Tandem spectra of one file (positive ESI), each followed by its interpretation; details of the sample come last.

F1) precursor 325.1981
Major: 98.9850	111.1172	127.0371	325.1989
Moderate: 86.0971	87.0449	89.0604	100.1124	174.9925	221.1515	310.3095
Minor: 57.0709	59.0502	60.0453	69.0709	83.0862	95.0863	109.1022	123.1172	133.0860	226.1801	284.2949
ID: Fragments with one fitting formula: 111.1172 C8H15+, 100.1124 C6H14N+, 89.0604 C4H9O2+, 87.0449 C4H7O2+, 86.0971 C5H12N+, 59.0502 C3H7O+. No confident formula. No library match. tR 12.8 min.

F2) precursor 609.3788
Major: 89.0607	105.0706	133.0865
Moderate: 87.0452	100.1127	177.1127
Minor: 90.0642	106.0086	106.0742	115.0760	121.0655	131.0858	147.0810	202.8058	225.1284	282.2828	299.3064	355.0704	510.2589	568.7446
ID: Fragments with one fitting formula: 133.0865 C6H13O3+, 121.0655 C8H9O+, 105.0706 C8H9+, 100.1127 C6H14N+, 89.0607 C4H9O2+, 87.0452 C4H7O2+. No confident formula. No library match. tR 12.8 min.

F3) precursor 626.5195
Major: 57.0710 [C4H9+]	71.0866 [C5H11+]	85.1021 [C6H13+]	89.0606
Moderate: 59.0503 [C3H7O+]	69.0707 [C5H9+]	73.0658 [C4H9O+]	81.0706 [C6H9+]	83.0863 [C6H11+]	87.0447 [C4H7O2+]	95.0862 [C7H11+]	97.1019 [C7H13+]	99.1176 [C7H15+]	117.0912 [C6H13O2+]	133.0863	169.1946	341.3061 [C21H41O3+]
Minor: 67.0552 [C5H7+]	73.0293 [C3H5O2+]	91.0547 [C7H7+]	105.0707 [C8H9+]	111.1174 [C8H15+]
ID: Likely formula C33H68O9 ([M+NH4]+, ion C33H72NO9+). tR 12.8 min.
Possible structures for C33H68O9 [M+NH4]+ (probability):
- CCCCCCCCCCCCCCCCCOCCOCCOCCOCCOCCOCCOCCOCCO: 18%
- CCCCCCCCCCCCCCCOCC(C)OCC(C)OCCOCCOCCOCCOCCOCCO: 9%
- CCCCCCCCCCCCOCC(C)OCC(C)OCC(C)OCC(C)OCC(C)OCCOCCOCCO: 6%
- not listed: 67%

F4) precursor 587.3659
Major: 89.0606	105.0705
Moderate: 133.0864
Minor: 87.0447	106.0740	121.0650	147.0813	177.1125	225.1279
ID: Fragments with one fitting formula: 133.0864 C6H13O3+, 105.0705 C8H9+, 89.0606 C4H9O2+, 87.0447 C4H7O2+. Ranked ion formulas (unconfirmed): C31H52N2NaO7+, score 0.19. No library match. tR 12.9 min.

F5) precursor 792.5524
Major: 57.0710 [C4H9+]	67.0552 [C5H7+]	71.0865 [C5H11+]	79.0553 [C6H7+]	81.0708 [C6H9+]	85.1019 [C6H13+]	91.0550 [C7H7+]	93.0707 [C7H9+]	95.0863 [C7H11+]	97.1018 [C7H13+]	109.1019 [C8H13+]	119.0861 [C9H11+]	184.0735 [C5H15NO4P+]	651.5343	652.5366
Moderate: 69.0711 [C5H9+]	83.0863 [C6H11+]	105.0706 [C8H9+]	107.0864 [C8H11+]	117.0708 [C9H9+]	131.0864 [C10H11+]	133.1020 [C10H13+]
ID: Tentative composition C45H79NO8P+. tR 12.9 min.

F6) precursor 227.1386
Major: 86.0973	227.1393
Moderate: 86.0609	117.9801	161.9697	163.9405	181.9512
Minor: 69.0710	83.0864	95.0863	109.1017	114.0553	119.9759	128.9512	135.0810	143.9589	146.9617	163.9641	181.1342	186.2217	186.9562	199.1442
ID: Likely formula C11H18N2O3 ([M+H]+, ion C11H19N2O3+). tR 13.1 min.

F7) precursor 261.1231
Major: 86.0609 [C4H8NO+ (C10H9NO2 lost)]	120.0812 [C8H10N+ (C6H7NO3 lost)]	261.1250 [precursor]
Moderate: 73.0658 [C4H9O+ (C10H8N2O2 lost)]	114.0554 [C5H8NO2+ (C9H9NO lost)]	129.0553 [C6H9O3+ (C8H8N2 lost)]	149.0236 [C8H5O3+ (C6H12N2 lost)]	189.0762	204.1383	219.1740
Minor: 57.0709 [C4H9+]	70.0662 [C4H8N+ (C10H9NO3 lost)]	72.0815 [C4H10N+ (C10H7NO3 lost)]	87.0449 [C4H7O2+ (C10H10N2O lost)]	101.0604 [C5H9O2+ (C9H8N2O lost)]	121.0849	134.0968 [C9H12N+ (C5H5NO3 lost)]	171.0656	202.1079	215.1181 [C13H15N2O+ (CH2O2 lost)]	233.1281 [C13H17N2O2+ (CO lost)]	243.1240
ID: [M+H]+ of C14H16N2O3; a weak lead is cyclo(Phe-4-Hyp), O=C1C(Cc2ccccc2)N=C(O)C2CC(O)CN12 or something close to it. tR 13.1 min.
Possible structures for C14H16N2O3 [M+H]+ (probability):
- cyclo(Phe-4-Hyp), O=C1C(Cc2ccccc2)N=C(O)C2CC(O)CN12: 17%
- cyclo(-L-Phe-D-6-Hyp), O=C1C(Cc2ccccc2)N=C(O)C2(O)CCCN12: 7%
- not listed: 76%

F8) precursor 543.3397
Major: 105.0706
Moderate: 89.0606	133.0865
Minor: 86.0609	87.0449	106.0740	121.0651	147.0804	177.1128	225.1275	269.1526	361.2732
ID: Fragments with one fitting formula: 133.0865 C6H13O3+, 105.0706 C8H9+, 89.0606 C4H9O2+, 86.0609 C4H8NO+. No confident formula. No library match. tR 13.1 min.

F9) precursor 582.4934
Major: 71.0866 [C5H11+]	89.0606
Moderate: 57.0711 [C4H9+]	59.0502 [C3H7O+]	85.1021 [C6H13+]	87.0449 [C4H7O2+]	376.2600
Minor: 73.0294 [C3H5O2+]	73.0658 [C4H9O+]	97.1023	99.1173	100.1128	111.1174	117.0910	129.0916	131.1071 [C7H15O2+]	133.0866	147.1012	177.1130	282.2791 [C18H36NO+]	299.3049	377.2631
ID: Likely formula C31H64O8 ([M+NH4]+, ion C31H68NO8+). tR 13.1 min.
Possible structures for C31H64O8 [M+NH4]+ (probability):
- CCCCCCCCCCCCOCC(C)OCC(C)OCC(C)OCC(C)OCC(C)OCCOCCO: 9%
- CCCCCCCCCCCCCOCC(C)OCC(C)OCC(C)OCC(C)OCCOCCOCCO: 4%
- not listed: 87%

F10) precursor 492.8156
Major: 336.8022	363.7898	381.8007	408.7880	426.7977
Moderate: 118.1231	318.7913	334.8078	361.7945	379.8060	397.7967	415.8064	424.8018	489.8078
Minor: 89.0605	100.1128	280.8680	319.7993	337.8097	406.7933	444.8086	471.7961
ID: Likely inorganic or metal-containing ion. tR 13.2 min.

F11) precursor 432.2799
Major: 89.0606 [C4H9O2+]	98.9850	133.0866 [C6H13O3+]
Moderate: 100.1128	177.1121 [C8H17O4+]
Minor: 75.0006	87.0448 [C4H7O2+]	90.0640	107.0712	134.0900	208.9522	210.9500	311.2957	352.7027
ID: Tentatively Nonaethylene glycol, OCCOCCOCCOCCOCCOCCOCCOCCOCCO (C18H38O10, [M+NH4]+). tR 13.3 min.
Possible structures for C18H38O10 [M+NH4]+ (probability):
- Nonaethylene glycol, OCCOCCOCCOCCOCCOCCOCCOCCOCCO: 53%
- not listed: 47%

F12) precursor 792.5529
Major: 57.0710 [C4H9+]	67.0553 [C5H7+]	71.0866 [C5H11+]	79.0551 [C6H7+]	81.0708 [C6H9+]	85.1022 [C6H13+]	91.0552 [C7H7+]	93.0707 [C7H9+]	95.0865 [C7H11+]	109.1020 [C8H13+]	184.0737 [C5H15NO4P+]	651.5341	652.5400
Moderate: 83.0863 [C6H11+]	97.1019 [C7H13+]	105.0706 [C8H9+]	107.0860 [C8H11+]	117.0701 [C9H9+]	119.0861 [C9H11+]	131.0862 [C10H11+]	341.3055 [C21H41O3+]	653.5438
ID: Composition C45H79NO8P+; not identified further. tR 13.3 min.

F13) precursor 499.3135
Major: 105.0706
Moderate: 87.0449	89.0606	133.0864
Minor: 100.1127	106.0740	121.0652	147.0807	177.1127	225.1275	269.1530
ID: Fragments with one fitting formula: 133.0864 C6H13O3+, 121.0652 C8H9O+, 105.0706 C8H9+, 89.0606 C4H9O2+, 87.0449 C4H7O2+. Ranked ion formulas (unconfirmed): C22H48N2O8P+, score 0.15. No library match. tR 13.3 min.

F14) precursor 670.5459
Major: 57.0709 [C4H9+]	71.0865 [C5H11+]	85.1019 [C6H13+]	89.0606
Moderate: 59.0502 [C3H7O+]	87.0446 [C4H7O2+]	117.0913 [C6H13O2+]
Minor: 73.0659 [C4H9O+]	83.0862 [C6H11+]	99.1180 [C7H15+]	111.1169	133.0870	177.1122	212.8977	272.7016	406.7431	596.7816
ID: [M+NH4]+ of C35H72O10; a weak lead is CCCCCCCCCCCCOCC(C)OCC(C)OCC(C)OCC(C)OCC(C)OCCOCCOCCOCCO or something close to it. tR 13.3 min.
Possible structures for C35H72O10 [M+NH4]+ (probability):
- CCCCCCCCCCCCOCC(C)OCC(C)OCC(C)OCC(C)OCC(C)OCCOCCOCCOCCO: 29%
- not listed: 71%

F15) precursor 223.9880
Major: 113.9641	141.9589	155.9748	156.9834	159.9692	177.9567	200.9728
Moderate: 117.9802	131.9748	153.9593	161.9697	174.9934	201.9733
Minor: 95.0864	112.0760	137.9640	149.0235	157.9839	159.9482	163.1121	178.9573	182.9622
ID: Likely inorganic or metal-containing ion. tR 13.3 min.

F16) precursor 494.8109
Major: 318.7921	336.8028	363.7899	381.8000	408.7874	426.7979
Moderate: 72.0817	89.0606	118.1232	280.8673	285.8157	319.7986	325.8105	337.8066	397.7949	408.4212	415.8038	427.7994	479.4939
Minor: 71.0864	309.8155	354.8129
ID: Likely inorganic or metal-containing ion. tR 13.3 min.

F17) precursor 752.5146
Major: 133.0864 [C6H13O3+]	203.1802 [C15H23+]	233.1902 [C16H25O+]	277.2157	361.2733 [C23H37O3+]	363.2894 [C23H39O3+]	389.3047 [C25H41O3+]	392.2917 [C24H40O4+•]
Moderate: 105.0705 [C8H9+]	107.0860 [C8H11+]	109.1013 [C8H13+]	119.0857 [C9H11+]	121.0651 [C8H9O+]	121.1020 [C9H13+]	129.0548 [C6H9O3+]	133.1016 [C10H13+]	177.1124 [C8H17O4+]	294.3167 [C20H40N+]	307.2991 [C21H39O+]	362.2766	364.2595	390.3081
ID: Composition C38H74NO13+; not identified further. A better scan would help confirm this. tR 13.3 min.

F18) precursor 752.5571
Major: 57.0710 [C4H9+]	67.0552 [C5H7+]	81.0707 [C6H9+]	89.0605	93.0709 [C7H9+]	95.0863 [C7H11+]	133.0863	277.2164 [C18H29O2+]	389.3045
Moderate: 71.0865 [C5H11+]	79.0551 [C6H7+]	87.0448 [C4H7O2+]	91.0550 [C7H7+]	97.0657 [C6H9O+]	105.0703 [C8H9+]	119.0858 [C9H11+]	121.1014 [C9H13+]	233.1900 [C16H25O+]	294.3158 [C20H40N+]	361.2733	363.2893	392.2946
ID: Likely the lipid PE O-36:2 (C41H80NO7P, [M+Na]+). This ion alone may not settle the call. tR 13.4 min.

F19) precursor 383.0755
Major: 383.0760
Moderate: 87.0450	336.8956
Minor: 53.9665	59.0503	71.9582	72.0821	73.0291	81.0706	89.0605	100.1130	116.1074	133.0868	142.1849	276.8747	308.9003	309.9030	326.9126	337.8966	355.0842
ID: Fragments with one fitting formula: 133.0868 C6H13O3+, 100.1130 C6H14N+, 89.0605 C4H9O2+, 87.0450 C4H7O2+, 81.0706 C6H9+, 73.0291 C3H5O2+. No confident formula. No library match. tR 13.4 min.

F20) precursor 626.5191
Major: 57.0711 [C4H9+]	71.0866 [C5H11+]	85.1020 [C6H13+]	89.0605
Moderate: 59.0501 [C3H7O+]	67.0552 [C5H7+]	73.0655 [C4H9O+]	83.0863 [C6H11+]	95.0862 [C7H11+]	99.1177 [C7H15+]	117.0914 [C6H13O2+]	133.0865
Minor: 69.0708 [C5H9+]	73.0294 [C3H5O2+]	81.0706 [C6H9+]	87.0445 [C4H7O2+]	91.0553 [C7H7+]	97.1023 [C7H13+]	100.1130	105.0703 [C8H9+]	113.1330 [C8H17+]	341.3045 [C21H41O3+]
ID: Likely formula C33H68O9 ([M+NH4]+, ion C33H72NO9+). tR 13.4 min.
Possible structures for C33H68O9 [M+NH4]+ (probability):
- CCCCCCCCCCCCCCCCCOCCOCCOCCOCCOCCOCCOCCOCCO: 18%
- CCCCCCCCCCCCCCCOCC(C)OCC(C)OCCOCCOCCOCCOCCOCCO: 9%
- CCCCCCCCCCCCOCC(C)OCC(C)OCC(C)OCC(C)OCC(C)OCCOCCOCCO: 6%
- not listed: 67%

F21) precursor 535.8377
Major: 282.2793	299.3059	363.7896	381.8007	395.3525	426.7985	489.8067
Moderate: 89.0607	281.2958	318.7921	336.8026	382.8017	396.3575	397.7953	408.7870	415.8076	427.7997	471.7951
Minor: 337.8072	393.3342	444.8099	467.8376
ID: Likely inorganic or metal-containing ion. tR 13.4 min.

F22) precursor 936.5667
Major: 89.0606 [C4H9O2+]	105.0706 [C8H9+]
Moderate: 133.0865 [C6H13O3+]	225.1276 [C16H17O+]
Minor: 74.0513	74.8790	87.0448 [C4H7O2+]	106.0740	110.0374	121.0654 [C8H9O+]	129.8618	131.0856 [C10H11+]	147.0807 [C10H11O+]	177.1123 [C8H17O4+]	269.1534	491.1104
ID: Tentative composition C50H82NO15+. tR 13.4 min.

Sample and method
Mass spectrometer: Q Exactive
Run type: blank
Study: Fusarium
